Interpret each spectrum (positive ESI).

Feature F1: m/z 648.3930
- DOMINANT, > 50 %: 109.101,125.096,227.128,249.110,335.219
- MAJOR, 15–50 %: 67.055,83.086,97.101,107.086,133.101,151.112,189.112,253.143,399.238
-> Low-mass fragments fit 133.101 C10H13+, 109.101 C8H13+, 107.086 C8H11+, 97.101 C7H13+, 83.086 C6H11+, 67.055 C5H7+. No formula scored well. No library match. tR 296 s.

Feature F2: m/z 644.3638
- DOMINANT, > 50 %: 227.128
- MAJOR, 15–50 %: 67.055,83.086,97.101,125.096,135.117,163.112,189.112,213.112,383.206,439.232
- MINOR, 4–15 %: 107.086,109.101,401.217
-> Low-mass fragments fit 135.117 C10H15+, 109.101 C8H13+, 107.086 C8H11+, 97.101 C7H13+, 83.086 C6H11+, 67.055 C5H7+. Tentative formulas, best first: C32H54NO12+ (96% of fragment height). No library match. tR 296 s.

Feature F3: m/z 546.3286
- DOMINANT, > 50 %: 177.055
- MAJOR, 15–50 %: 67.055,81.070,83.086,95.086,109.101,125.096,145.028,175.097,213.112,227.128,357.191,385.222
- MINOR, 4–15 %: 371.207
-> Low-mass fragments fit 109.101 C8H13+, 95.086 C7H11+, 83.086 C6H11+, 81.070 C6H9+, 67.055 C5H7+. No formula scored well. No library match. tR 297 s.

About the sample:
Organism: Mus musculus
Mass spectrometer: Q Exactive
Preparation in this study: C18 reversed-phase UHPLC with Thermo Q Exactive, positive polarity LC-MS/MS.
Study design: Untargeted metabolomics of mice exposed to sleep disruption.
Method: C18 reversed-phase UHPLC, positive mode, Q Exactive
Strain: C57BL/6N
Treatment: sleep disruption (group not specified)
Dataset: ONR MouseStudy
Tags: Sleep disruption
